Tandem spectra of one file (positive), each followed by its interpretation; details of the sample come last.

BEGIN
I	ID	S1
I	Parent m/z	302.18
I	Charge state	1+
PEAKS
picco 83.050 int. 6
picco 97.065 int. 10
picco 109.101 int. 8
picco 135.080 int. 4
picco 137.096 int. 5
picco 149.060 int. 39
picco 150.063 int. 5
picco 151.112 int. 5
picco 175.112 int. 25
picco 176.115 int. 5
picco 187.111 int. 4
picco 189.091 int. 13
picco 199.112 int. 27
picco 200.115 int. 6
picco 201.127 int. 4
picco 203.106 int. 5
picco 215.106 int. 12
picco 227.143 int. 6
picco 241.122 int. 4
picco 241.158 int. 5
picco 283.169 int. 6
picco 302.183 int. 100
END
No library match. Formula: undetermined. Low-mass fragments fit 151.112 C10H15O+, 137.096 C9H13O+, 109.101 C8H13+, 97.065 C6H9O+, 83.050 C5H7O+. It comes off at 281 s.

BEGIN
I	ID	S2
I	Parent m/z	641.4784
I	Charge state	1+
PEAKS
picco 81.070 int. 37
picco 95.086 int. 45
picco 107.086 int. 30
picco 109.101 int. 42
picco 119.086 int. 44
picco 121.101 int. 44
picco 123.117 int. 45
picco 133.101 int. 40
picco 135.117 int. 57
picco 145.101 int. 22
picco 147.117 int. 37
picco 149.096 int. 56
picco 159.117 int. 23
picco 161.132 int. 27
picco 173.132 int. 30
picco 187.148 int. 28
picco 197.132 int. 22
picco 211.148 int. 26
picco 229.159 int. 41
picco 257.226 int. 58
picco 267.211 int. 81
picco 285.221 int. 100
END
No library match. Formula: undetermined. Low-mass fragments fit 173.132 C13H17+, 161.132 C12H17+, 159.117 C12H15+, 149.096 C10H13O+, 147.117 C11H15+, 145.101 C11H13+, 123.117 C9H15+, 119.086 C9H11+, 109.101 C8H13+, 107.086 C8H11+, 95.086 C7H11+, 81.070 C6H9+. It comes off at 284 s.

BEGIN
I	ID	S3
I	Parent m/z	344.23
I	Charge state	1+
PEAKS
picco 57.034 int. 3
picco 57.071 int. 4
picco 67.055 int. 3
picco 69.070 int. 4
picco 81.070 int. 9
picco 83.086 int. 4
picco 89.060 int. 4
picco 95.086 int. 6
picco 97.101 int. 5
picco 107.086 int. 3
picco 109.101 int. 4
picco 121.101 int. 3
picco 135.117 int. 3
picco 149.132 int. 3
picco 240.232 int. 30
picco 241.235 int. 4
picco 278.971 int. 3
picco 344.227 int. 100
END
Best ion formula, uncertain: C22H31O3+. What was isolated is the M+1 isotope of that ion. It comes off at 285 s.

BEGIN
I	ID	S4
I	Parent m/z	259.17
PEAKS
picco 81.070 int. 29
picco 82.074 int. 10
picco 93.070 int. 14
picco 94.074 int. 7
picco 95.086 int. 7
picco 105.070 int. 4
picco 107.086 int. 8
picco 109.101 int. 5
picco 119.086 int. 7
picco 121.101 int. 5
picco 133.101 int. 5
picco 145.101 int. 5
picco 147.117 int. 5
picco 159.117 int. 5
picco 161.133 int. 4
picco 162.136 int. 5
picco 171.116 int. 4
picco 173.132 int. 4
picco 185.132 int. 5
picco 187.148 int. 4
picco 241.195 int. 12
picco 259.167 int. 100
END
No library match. Formula: undetermined. Low-mass fragments fit 173.132 C13H17+, 171.116 C13H15+, 161.133 C12H17+, 159.117 C12H15+, 147.117 C11H15+, 145.101 C11H13+, 119.086 C9H11+, 109.101 C8H13+, 107.086 C8H11+, 105.070 C8H9+, 95.086 C7H11+, 93.070 C7H9+, 81.070 C6H9+. It comes off at 285 s.

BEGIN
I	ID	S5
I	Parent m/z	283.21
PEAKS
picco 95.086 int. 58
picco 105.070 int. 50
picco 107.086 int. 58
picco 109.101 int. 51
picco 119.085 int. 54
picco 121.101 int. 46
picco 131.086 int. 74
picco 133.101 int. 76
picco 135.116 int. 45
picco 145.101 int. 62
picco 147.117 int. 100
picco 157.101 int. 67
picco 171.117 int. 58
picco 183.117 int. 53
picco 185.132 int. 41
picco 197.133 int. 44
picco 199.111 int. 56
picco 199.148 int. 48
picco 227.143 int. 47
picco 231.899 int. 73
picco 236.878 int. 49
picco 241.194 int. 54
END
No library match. Formula: undetermined. Low-mass fragments fit 109.101 C8H13+, 107.086 C8H11+, 95.086 C7H11+. It comes off at 288 s.

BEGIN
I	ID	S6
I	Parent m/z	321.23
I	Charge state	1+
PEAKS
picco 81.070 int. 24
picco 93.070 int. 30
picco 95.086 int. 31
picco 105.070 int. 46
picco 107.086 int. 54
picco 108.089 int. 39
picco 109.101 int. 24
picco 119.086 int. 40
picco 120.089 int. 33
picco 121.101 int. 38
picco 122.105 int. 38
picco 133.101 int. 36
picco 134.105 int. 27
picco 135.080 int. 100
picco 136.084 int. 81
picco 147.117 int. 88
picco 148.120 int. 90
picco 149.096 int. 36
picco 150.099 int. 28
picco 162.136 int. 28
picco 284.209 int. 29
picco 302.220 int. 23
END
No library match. Formula: undetermined. Low-mass fragments fit 147.117 C11H15+, 119.086 C9H11+, 109.101 C8H13+, 107.086 C8H11+, 105.070 C8H9+, 95.086 C7H11+, 93.070 C7H9+, 81.070 C6H9+. It comes off at 288 s.

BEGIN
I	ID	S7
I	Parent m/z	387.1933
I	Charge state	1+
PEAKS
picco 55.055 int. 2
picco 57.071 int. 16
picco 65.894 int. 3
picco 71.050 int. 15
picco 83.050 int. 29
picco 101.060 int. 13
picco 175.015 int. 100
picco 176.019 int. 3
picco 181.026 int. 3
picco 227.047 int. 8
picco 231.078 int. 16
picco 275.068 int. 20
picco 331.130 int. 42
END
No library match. Formula: undetermined. Low-mass fragments fit 101.060 C5H9O2+, 83.050 C5H7O+, 71.050 C4H7O+, 57.071 C4H9+. It comes off at 288 s.

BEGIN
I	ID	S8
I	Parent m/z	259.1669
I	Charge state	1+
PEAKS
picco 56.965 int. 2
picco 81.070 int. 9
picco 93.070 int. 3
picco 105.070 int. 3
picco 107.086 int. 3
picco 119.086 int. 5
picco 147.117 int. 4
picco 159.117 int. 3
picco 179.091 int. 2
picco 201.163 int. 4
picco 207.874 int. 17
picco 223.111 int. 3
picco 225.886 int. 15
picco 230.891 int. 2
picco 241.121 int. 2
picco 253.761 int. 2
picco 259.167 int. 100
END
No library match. Formula: undetermined. Low-mass fragments fit 147.117 C11H15+, 119.086 C9H11+, 107.086 C8H11+, 105.070 C8H9+, 93.070 C7H9+, 81.070 C6H9+. It comes off at 289 s.

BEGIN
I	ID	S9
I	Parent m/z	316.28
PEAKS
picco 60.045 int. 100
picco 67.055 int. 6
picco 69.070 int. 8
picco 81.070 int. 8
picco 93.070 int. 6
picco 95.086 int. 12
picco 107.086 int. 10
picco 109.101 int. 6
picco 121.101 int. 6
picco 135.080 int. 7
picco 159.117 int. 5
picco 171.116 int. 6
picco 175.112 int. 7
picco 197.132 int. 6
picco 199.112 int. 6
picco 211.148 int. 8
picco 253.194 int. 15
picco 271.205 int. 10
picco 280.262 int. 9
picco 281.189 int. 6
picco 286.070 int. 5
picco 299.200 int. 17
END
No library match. Formula: undetermined. Low-mass fragments fit 109.101 C8H13+, 107.086 C8H11+, 95.086 C7H11+, 93.070 C7H9+, 81.070 C6H9+, 69.070 C5H9+, 67.055 C5H7+, 60.045 C2H6NO+. It comes off at 289 s.

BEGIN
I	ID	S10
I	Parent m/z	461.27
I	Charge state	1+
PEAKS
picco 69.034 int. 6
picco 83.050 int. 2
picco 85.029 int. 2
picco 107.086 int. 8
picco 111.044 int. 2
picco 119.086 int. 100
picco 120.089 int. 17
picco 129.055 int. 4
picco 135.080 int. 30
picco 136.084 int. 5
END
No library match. Formula: undetermined. Low-mass fragments fit 135.080 C9H11O+, 119.086 C9H11+, 107.086 C8H11+, 69.034 C4H5O+. It comes off at 291 s.

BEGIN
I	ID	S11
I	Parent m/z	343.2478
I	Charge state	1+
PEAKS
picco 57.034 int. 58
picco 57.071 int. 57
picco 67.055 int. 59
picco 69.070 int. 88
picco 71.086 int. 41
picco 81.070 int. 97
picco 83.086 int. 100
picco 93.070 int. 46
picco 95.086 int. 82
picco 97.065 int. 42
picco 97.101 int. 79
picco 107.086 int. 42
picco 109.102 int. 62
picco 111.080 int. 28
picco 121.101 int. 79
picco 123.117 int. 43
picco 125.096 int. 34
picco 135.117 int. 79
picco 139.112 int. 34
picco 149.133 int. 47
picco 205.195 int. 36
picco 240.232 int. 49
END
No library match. Formula: undetermined. Low-mass fragments fit 149.133 C11H17+, 139.112 C9H15O+, 125.096 C8H13O+, 123.117 C9H15+, 111.080 C7H11O+, 109.102 C8H13+, 107.086 C8H11+, 97.101 C7H13+, 97.065 C6H9O+, 95.086 C7H11+, 93.070 C7H9+, 83.086 C6H11+, 81.070 C6H9+, 71.086 C5H11+, 69.070 C5H9+, 67.055 C5H7+. It comes off at 291 s.

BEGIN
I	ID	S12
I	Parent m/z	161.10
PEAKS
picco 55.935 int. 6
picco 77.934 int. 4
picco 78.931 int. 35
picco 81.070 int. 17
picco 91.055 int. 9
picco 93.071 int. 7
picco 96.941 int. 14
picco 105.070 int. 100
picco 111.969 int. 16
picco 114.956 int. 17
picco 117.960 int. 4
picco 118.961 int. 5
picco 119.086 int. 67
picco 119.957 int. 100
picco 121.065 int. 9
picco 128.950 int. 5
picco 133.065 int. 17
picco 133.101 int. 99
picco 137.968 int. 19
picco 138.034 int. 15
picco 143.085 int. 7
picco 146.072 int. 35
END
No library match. Formula: undetermined. It comes off at 293 s.

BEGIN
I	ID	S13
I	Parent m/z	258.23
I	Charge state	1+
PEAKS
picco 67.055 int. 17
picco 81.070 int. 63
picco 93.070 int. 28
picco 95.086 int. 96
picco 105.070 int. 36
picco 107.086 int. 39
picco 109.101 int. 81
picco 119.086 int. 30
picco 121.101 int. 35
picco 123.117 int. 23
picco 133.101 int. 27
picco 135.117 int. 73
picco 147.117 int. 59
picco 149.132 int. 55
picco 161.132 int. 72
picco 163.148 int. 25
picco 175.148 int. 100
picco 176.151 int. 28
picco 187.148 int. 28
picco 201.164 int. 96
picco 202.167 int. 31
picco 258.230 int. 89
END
The ion is C19H29+. What was isolated is the M+1 isotope of that ion. It comes off at 295 s.

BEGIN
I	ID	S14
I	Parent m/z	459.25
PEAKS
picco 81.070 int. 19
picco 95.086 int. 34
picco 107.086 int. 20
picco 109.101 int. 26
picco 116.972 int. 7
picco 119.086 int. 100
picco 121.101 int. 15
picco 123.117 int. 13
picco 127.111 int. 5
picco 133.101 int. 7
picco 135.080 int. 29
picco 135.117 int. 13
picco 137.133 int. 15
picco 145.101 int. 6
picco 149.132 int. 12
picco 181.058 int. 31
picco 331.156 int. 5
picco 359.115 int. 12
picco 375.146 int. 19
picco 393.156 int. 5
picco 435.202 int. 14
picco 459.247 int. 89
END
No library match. Formula: undetermined. Low-mass fragments fit 149.132 C11H17+, 145.101 C11H13+, 137.133 C10H17+, 135.080 C9H11O+, 123.117 C9H15+, 119.086 C9H11+, 109.101 C8H13+, 107.086 C8H11+, 95.086 C7H11+, 81.070 C6H9+. It comes off at 296 s.

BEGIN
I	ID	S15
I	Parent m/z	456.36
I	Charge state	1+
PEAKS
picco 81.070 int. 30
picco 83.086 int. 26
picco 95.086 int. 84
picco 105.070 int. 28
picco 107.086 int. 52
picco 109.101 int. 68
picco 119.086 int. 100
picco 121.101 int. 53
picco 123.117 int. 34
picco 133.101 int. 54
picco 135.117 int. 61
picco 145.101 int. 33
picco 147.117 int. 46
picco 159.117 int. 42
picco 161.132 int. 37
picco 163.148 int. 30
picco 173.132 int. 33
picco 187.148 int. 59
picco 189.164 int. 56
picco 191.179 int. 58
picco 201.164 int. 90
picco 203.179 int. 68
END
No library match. Formula: undetermined. Low-mass fragments fit 163.148 C12H19+, 161.132 C12H17+, 159.117 C12H15+, 147.117 C11H15+, 123.117 C9H15+, 119.086 C9H11+, 109.101 C8H13+, 107.086 C8H11+, 105.070 C8H9+, 95.086 C7H11+, 83.086 C6H11+, 81.070 C6H9+. It comes off at 301 s.

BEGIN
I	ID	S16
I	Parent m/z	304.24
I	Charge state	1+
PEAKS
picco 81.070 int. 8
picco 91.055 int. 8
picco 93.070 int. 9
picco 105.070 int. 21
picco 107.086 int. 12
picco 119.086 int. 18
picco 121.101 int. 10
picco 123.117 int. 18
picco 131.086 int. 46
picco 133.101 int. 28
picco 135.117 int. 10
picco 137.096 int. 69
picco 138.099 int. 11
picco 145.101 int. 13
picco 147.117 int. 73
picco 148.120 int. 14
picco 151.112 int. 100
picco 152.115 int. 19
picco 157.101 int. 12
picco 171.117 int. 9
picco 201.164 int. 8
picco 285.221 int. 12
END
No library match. Formula: undetermined. Low-mass fragments fit 171.117 C13H15+, 157.101 C12H13+, 151.112 C10H15O+, 147.117 C11H15+, 145.101 C11H13+, 137.096 C9H13O+, 131.086 C10H11+, 123.117 C9H15+, 119.086 C9H11+, 107.086 C8H11+, 105.070 C8H9+, 93.070 C7H9+, 91.055 C7H7+, 81.070 C6H9+. It comes off at 304 s.

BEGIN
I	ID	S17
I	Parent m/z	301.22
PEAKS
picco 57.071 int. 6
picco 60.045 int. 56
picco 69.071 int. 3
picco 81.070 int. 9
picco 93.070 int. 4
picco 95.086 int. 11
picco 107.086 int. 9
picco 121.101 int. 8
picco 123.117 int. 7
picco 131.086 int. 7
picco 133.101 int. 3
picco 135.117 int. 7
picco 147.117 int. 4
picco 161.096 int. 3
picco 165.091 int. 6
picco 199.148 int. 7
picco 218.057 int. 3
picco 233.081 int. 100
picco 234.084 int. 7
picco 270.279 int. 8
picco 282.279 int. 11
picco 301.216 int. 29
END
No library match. Formula: undetermined. Low-mass fragments fit 123.117 C9H15+, 95.086 C7H11+, 81.070 C6H9+. It comes off at 306 s.

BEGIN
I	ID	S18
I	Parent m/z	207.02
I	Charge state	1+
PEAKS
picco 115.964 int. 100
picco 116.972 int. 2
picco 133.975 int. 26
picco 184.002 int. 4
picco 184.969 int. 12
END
Reads as inorganic or metal-containing ion. It comes off at 308 s.

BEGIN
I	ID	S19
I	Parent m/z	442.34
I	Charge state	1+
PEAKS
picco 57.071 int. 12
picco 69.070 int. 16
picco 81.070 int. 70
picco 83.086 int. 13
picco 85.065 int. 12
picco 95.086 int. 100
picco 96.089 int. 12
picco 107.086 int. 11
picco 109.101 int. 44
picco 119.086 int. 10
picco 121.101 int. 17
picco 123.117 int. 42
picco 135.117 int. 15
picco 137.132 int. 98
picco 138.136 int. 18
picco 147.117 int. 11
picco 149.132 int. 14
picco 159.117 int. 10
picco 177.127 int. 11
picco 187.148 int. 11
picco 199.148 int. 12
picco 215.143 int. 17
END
Likely formula C29H44O3 ([M+H]+, ion C29H45O3+). What was isolated is the M+1 isotope of that ion. It comes off at 309 s.

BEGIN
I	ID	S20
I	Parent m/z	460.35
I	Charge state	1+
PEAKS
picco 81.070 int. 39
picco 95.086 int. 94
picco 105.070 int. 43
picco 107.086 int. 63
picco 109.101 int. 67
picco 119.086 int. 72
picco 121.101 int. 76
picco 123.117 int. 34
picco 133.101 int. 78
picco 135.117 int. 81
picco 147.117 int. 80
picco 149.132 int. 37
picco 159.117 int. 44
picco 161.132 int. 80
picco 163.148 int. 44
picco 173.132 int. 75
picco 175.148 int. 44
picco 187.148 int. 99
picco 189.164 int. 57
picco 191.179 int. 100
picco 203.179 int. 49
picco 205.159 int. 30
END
Likely formula C29H46O4 ([M+H]+, ion C29H47O4+). Class: Prenol lipids. What was isolated is the M+1 isotope of that ion. It comes off at 309 s.

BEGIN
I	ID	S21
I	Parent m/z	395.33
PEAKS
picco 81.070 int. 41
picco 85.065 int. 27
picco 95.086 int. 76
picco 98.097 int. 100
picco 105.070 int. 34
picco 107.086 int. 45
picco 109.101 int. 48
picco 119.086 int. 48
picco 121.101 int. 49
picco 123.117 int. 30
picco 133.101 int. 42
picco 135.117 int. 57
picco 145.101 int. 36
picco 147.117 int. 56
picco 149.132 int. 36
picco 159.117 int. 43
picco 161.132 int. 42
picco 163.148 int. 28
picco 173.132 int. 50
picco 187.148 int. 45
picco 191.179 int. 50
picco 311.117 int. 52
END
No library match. Formula: undetermined. Low-mass fragments fit 173.132 C13H17+, 163.148 C12H19+, 161.132 C12H17+, 159.117 C12H15+, 149.132 C11H17+, 147.117 C11H15+, 145.101 C11H13+, 123.117 C9H15+, 119.086 C9H11+, 109.101 C8H13+, 107.086 C8H11+, 105.070 C8H9+, 98.097 C6H12N+, 95.086 C7H11+, 85.065 C5H9O+, 81.070 C6H9+. It comes off at 310 s.

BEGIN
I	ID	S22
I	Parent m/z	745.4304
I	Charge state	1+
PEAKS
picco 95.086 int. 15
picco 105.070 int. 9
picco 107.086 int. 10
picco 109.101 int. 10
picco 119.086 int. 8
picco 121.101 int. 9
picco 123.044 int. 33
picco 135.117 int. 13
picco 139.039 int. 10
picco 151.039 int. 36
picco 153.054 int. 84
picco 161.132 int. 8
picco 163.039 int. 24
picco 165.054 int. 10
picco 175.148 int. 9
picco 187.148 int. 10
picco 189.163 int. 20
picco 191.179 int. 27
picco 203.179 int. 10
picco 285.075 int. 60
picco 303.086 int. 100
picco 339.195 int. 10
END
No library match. Formula: undetermined. Low-mass fragments fit 161.132 C12H17+, 139.039 C7H7O3+, 123.044 C7H7O2+, 119.086 C9H11+, 109.101 C8H13+, 107.086 C8H11+, 105.070 C8H9+, 95.086 C7H11+. It comes off at 312 s.

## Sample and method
Source: Euphorbiaceae
Instrument: Q-Exactive Plus
Preparation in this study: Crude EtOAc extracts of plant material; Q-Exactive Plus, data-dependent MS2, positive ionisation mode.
Setting: New Caledonia
Extract: ethyl acetate
Material: plant crude extract
Method: Q-Exactive Plus, ddMS2, positive mode
Project: New Caledonian Euphorbiaceae part1
